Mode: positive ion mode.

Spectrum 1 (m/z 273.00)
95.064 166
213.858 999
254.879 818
Likely inorganic or metal-containing ion. This scan alone may not settle the call. (p = 0.78). RT = 28 s

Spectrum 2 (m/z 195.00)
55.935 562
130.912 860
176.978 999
Likely inorganic or metal-containing ion. This scan alone may not settle the call. (p = 0.78). RT = 28 s

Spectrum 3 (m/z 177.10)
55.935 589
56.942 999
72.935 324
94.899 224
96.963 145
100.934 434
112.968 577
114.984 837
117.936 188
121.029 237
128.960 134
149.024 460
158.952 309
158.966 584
Likely inorganic or metal-containing ion. (p = 0.80). RT = 27 s

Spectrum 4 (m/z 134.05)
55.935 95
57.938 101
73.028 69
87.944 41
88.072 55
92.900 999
Likely inorganic or metal-containing ion. (p = 0.80). RT = 29 s

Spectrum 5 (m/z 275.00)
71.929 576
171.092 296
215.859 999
Likely inorganic or metal-containing ion. This scan alone may not settle the call. (p = 0.78). RT = 28 s

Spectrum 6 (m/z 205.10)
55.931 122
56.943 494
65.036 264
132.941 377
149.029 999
Likely inorganic or metal-containing ion. This scan alone may not settle the call. (p = 0.78). RT = 28 s

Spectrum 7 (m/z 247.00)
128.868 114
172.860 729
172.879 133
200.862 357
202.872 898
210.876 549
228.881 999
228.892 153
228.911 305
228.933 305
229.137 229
Likely inorganic or metal-containing ion. This scan alone may not settle the call. (p = 0.78). RT = 28 s

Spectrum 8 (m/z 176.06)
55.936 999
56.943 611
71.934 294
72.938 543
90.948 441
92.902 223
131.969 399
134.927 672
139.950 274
Likely inorganic or metal-containing ion. (p = 0.80). RT = 29 s

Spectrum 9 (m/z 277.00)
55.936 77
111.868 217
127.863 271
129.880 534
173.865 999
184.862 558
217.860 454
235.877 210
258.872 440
Likely inorganic or metal-containing ion. (p = 0.80). RT = 28 s

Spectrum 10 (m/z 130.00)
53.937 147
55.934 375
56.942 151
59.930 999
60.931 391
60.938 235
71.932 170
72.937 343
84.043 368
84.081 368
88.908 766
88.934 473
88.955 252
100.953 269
Likely inorganic or metal-containing ion. (p = 0.80). RT = 28 s

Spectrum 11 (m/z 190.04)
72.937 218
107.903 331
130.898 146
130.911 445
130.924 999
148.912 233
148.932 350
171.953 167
Likely inorganic or metal-containing ion. (p = 0.80). RT = 29 s

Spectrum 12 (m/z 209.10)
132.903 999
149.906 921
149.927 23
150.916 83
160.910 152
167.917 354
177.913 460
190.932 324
Likely inorganic or metal-containing ion. (p = 0.80). RT = 28 s

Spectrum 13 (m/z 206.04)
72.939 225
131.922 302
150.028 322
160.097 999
Likely inorganic or metal-containing ion. This scan alone may not settle the call. (p = 0.78). RT = 29 s

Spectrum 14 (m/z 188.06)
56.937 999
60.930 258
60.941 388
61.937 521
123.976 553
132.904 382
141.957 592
Likely inorganic or metal-containing ion. This scan alone may not settle the call. (p = 0.78). RT = 29 s

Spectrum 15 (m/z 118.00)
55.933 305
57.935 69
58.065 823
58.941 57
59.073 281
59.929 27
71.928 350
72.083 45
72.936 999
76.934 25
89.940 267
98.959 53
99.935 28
Likely inorganic or metal-containing ion. (p = 0.80). RT = 27 s

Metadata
Species: Mus musculus
Acquired on: ABI Sciex 5600 TripleTOF
Preparation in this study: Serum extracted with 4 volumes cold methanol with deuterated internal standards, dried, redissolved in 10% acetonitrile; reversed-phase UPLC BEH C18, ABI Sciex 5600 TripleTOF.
Sample metadata: genotype: Ahr heterozygous (Ahr+/-); material: serum; treatment: none (chow diet); chromatography: Reversed phase; ACQUITY UPLC BEH C18 (100 x 2.1mm,1.7um)
Project: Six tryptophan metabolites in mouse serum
